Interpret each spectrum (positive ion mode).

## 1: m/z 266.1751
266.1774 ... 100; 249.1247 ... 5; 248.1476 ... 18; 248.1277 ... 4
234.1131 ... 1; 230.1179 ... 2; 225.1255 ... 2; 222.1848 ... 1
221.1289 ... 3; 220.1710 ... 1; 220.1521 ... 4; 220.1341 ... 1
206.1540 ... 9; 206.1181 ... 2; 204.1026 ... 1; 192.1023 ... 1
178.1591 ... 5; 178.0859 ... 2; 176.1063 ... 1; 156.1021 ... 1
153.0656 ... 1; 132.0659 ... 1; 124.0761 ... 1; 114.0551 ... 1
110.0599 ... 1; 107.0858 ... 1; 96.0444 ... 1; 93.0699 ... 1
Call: Mass differences fit C2H4O2 to 206.1540. Low-mass fragments fit 156.1021 C8H14NO2+, 132.0659 C5H10NO3+, 124.0761 C7H10NO+, 114.0551 C5H8NO2+, 110.0599 C6H8NO+, 107.0858 C8H11+, 96.0444 C5H6NO+, 93.0699 C7H9+. Retention 3.1 min.

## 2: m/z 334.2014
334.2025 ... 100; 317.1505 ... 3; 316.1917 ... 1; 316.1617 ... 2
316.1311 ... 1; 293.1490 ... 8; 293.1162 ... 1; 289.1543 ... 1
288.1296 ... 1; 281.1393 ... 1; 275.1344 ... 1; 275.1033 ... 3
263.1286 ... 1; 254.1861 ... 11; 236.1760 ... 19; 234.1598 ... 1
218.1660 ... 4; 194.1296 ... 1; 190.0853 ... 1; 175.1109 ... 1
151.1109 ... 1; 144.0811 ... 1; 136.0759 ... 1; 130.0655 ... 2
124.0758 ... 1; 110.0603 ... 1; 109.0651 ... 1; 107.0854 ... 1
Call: Best ion formula, uncertain: C19H28NO4+. This scan alone may not settle the call. Retention 3.1 min.

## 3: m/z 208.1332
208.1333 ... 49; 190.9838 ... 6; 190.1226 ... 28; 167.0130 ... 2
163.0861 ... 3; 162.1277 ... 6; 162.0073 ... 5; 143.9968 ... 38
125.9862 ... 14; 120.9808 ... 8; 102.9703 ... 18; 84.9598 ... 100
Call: The ion is C12H18NO2+. This scan alone may not settle the call. Much of the strong signal is not assigned to this ion. Retention 3.2 min.

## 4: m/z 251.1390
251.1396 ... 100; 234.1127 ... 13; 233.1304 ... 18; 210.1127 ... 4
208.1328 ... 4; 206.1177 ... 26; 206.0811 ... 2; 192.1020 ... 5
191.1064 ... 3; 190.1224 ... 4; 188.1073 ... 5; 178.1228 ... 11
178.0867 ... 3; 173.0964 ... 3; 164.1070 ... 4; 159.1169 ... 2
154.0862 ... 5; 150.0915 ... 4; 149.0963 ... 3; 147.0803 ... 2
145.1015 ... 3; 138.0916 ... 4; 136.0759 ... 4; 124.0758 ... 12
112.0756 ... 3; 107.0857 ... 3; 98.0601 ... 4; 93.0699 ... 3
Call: Likely formula C13H18N2O3 ([M+H]+, ion C13H19N2O3+). Confidence 0.70. Retention 3.2 min.
Peaks:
- 93.0699: C7H9+
- 98.0601: C5H8NO+
- 107.0857: C8H11+
- 112.0756: C6H10NO+
- 124.0758: C7H10NO+
- 136.0759: C8H10NO+
- 138.0916: C8H12NO+
- 145.1015: C11H13+
- 147.0803: C10H11O+
- 149.0963: C10H13O+
- 150.0915: C9H12NO+
- 154.0862: C8H12NO2+ (loss of C5H7NO)
- 159.1169: C12H15+ (loss of CH4N2O3)
- 164.1070: C10H14NO+ (loss of C3H5NO2)
- 173.0964: C12H13O+ (loss of CH6N2O2)
- 178.0867: C10H12NO2+ (loss of C3H7NO)
- 178.1228: C11H16NO+ (loss of C2H3NO2)
- 188.1073: C12H14NO+ (loss of CH5NO2)
- 190.1224: C12H16NO+ (loss of CH3NO2)
- 191.1064: C12H15O2+ (loss of CH4N2O)
- 192.1020: C11H14NO2+ (loss of C2H5NO)
- 206.0811: C11H12NO3+ (loss of C2H7N)
- 206.1177: C12H16NO2+ (loss of CH3NO)
- 208.1328: C12H18NO2+ (loss of HNCO)
- 210.1127: C11H16NO3+ (loss of C2H3N)
- 234.1127: C13H16NO3+ (loss of NH3)
- 251.1396: C13H19N2O3+ (precursor)

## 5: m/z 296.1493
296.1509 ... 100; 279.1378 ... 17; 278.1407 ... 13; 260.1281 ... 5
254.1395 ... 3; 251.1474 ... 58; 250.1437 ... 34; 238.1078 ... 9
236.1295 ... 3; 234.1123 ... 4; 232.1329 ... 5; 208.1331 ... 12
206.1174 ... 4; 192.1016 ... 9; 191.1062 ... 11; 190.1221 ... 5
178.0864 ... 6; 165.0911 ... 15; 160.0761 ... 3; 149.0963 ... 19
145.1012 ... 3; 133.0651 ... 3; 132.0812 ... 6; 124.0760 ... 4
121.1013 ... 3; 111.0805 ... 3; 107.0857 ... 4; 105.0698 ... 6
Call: Likely formula C15H21NO5 ([M+H]+, ion C15H22NO5+). Confidence 0.86. Retention 3.2 min.
Peaks:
- 105.0698: C8H9+
- 107.0857: C8H11+
- 111.0805: C7H11O+
- 121.1013: C9H13+
- 124.0760: C7H10NO+
- 132.0812: C9H10N+
- 133.0651: C9H9O+
- 145.1012: C11H13+
- 149.0963: C10H13O+
- 160.0761: C10H10NO+
- 165.0911: C10H13O2+
- 178.0864: C10H12NO2+
- 190.1221: C12H16NO+
- 191.1062: C12H15O2+
- 192.1016: C11H14NO2+
- 206.1174: C12H16NO2+ (loss of C3H6O3)
- 208.1331: C12H18NO2+ (loss of C3H4O3)
- 232.1329: C14H18NO2+ (loss of CH2O2 + H2O)
- 234.1123: C13H16NO3+ (loss of C2H6O2)
- 238.1078: C12H16NO4+ (loss of C3H6O)
- 250.1437: C14H20NO3+ (loss of CH2O2)
- 254.1395: C13H20NO4+ (loss of C2H2O)
- 260.1281: C15H18NO3+ (loss of 2 H2O)
- 296.1509: C15H22NO5+ (precursor)

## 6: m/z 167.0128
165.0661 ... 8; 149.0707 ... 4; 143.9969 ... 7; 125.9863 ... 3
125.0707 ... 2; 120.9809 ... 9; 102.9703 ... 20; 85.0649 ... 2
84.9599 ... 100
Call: Likely inorganic or metal-containing ion. Confidence 0.80. Retention 3.2 min.

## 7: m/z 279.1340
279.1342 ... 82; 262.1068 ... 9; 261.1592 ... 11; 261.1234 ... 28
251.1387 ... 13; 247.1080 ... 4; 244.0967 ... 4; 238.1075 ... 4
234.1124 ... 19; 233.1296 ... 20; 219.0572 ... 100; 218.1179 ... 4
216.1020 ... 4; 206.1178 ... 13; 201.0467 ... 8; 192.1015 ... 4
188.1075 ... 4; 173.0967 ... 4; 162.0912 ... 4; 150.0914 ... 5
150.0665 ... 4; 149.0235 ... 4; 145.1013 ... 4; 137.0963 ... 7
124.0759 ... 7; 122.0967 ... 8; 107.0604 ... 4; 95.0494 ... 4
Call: The ion is C14H19N2O4+. This scan alone may not settle the call. Retention 3.3 min.

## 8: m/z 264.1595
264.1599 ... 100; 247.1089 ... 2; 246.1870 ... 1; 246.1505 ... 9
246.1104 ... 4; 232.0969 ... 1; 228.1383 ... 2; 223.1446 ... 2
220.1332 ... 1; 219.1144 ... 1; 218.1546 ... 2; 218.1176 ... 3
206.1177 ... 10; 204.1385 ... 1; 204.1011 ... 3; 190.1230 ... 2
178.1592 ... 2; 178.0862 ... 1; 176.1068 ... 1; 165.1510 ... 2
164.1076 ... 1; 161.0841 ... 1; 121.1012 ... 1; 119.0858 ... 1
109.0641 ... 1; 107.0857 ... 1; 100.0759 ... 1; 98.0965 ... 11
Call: Likely formula C15H21NO3 ([M+H]+, ion C15H22NO3+). Confidence 0.80. Retention 3.4 min.
Peaks:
- 98.0965: C6H12N+
- 100.0759: C5H10NO+
- 107.0857: C8H11+
- 109.0641: C7H9O+
- 119.0858: C9H11+
- 121.1012: C9H13+
- 161.0841: C10H11NO+•
- 164.1076: C10H14NO+
- 176.1068: C11H14NO+ (loss of C4H8O2)
- 178.0862: C10H12NO2+ (loss of C5H10O)
- 178.1592: C12H20N+ (loss of C3H2O3)
- 190.1230: C12H16NO+ (loss of C3H6O2)
- 204.1011: C12H14NO2+ (loss of C3H8O)
- 204.1385: C13H18NO+ (loss of C2H4O2)
- 206.1177: C12H16NO2+ (loss of C3H6O)
- 218.1176: C13H16NO2+ (loss of C2H6O)
- 218.1546: C14H20NO+ (loss of CH2O2)
- 220.1332: C13H18NO2+ (loss of C2H4O)
- 228.1383: C15H18NO+ (loss of 2 H2O)
- 264.1599: C15H22NO3+ (precursor)

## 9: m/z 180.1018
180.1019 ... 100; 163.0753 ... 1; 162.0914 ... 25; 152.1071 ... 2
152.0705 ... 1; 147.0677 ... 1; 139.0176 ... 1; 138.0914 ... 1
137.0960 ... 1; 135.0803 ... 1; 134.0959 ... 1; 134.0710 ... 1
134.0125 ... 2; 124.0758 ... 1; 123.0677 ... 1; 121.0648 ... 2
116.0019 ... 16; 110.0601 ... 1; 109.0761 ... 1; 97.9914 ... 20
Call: Best ion formula, uncertain: C10H14NO2+. Retention 3.4 min.

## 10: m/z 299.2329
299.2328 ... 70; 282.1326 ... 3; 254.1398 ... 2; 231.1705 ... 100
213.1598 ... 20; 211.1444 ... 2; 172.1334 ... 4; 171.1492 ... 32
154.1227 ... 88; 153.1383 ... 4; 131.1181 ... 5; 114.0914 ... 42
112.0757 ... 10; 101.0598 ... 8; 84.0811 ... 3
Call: Likely formula C16H30N2O3 ([M+H]+, ion C16H31N2O3+). Confidence 0.73. Retention 3.5 min.
Peaks:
- 101.0598: C5H9O2+
- 112.0757: C6H10NO+
- 114.0914: C6H12NO+
- 131.1181: C6H15N2O+
- 153.1383: C9H17N2+
- 154.1227: C9H16NO+
- 171.1492: C9H19N2O+
- 172.1334: C9H18NO2+
- 213.1598: C11H21N2O2+ (loss of C5H10O)
- 231.1705: C11H23N2O3+ (loss of C5H8)
- 299.2328: C16H31N2O3+ (precursor)

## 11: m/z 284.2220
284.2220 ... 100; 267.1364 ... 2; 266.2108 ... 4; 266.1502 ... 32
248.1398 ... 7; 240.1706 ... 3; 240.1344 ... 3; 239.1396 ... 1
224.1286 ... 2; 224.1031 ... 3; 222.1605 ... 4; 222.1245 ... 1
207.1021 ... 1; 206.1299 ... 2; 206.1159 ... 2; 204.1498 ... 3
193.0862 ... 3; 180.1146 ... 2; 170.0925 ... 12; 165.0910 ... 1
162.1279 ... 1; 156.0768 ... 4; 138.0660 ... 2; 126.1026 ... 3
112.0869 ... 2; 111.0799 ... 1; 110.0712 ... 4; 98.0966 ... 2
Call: The ion is C16H30NO3+. This scan alone may not settle the call. Retention 3.5 min.

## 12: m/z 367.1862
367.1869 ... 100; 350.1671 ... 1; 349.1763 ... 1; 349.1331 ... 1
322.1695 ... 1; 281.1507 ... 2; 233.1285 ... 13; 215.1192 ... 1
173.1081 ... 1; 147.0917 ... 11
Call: Best ion formula, uncertain: C18H27N2O6+. This ion alone may not settle the call. Confidence 0.64. Retention 3.6 min.
Peaks:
- 147.0917: C9H11N2+
- 173.1081: C11H13N2+
- 233.1285: C13H17N2O2+
- 281.1507: C14H21N2O4+ (loss of C4H6O2)
- 349.1763: C18H25N2O5+ (loss of H2O)
- 367.1869: C18H27N2O6+ (precursor)

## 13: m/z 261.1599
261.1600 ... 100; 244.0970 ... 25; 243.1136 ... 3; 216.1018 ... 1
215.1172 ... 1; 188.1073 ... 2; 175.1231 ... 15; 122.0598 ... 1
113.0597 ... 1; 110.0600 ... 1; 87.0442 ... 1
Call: Likely formula C15H20N2O2 ([M+H]+, ion C15H21N2O2+). Retention 3.6 min.

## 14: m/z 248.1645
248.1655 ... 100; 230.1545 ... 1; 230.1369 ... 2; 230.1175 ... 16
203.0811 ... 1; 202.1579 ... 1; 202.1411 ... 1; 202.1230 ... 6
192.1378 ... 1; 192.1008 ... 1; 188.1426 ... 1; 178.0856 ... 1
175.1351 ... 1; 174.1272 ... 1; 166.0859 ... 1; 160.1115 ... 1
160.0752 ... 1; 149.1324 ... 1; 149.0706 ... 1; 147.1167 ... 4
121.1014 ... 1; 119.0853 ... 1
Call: The ion is C15H22NO2+. Retention 3.6 min.

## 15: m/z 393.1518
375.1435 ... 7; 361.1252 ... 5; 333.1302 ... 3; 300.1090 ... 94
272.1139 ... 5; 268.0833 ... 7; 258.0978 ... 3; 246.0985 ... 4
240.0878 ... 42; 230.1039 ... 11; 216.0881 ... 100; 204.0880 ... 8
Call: [M+H]+ of C16H20N6O6; best candidate, uncertain: COC(=O)NC(C(=O)OC)C(O)Cc1c(C)nc2n(C)c3nc[nH]c3c(=O)n12. Class: Carboxylic acids and derivatives. Confidence 0.67. Retention 3.6 min.
Structure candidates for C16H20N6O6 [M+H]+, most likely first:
- 0.67 COC(=O)NC(C(=O)OC)C(O)Cc1c(C)nc2n(C)c3nc[nH]c3c(=O)n12
- 0.03 COC(=O)NC(CC(O)c1c(C)nc2n(C)c3nc[nH]c3c(=O)n12)C(=O)OC (in silico)
- 0.30 not listed
Peaks:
- 204.0880: C9H10N5O+
- 216.0881: C10H10N5O+
- 230.1039: C11H12N5O+
- 240.0878: C12H10N5O+
- 268.0833: C13H10N5O2+
- 300.1090: C14H14N5O3+ (loss of C2H7NO3)
- 361.1252: C15H17N6O5+ (loss of CH4O)

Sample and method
Source given for the study: environmental samples
Instrument: Q Exactive
Preparation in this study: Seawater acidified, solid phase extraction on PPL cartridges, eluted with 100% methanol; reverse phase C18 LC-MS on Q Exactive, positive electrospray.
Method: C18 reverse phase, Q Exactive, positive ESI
Setting: oxycline
Material: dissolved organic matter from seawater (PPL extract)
Extract: solid phase extraction (PPL), methanol
Data set: Lab ETNP 2017 and 2018
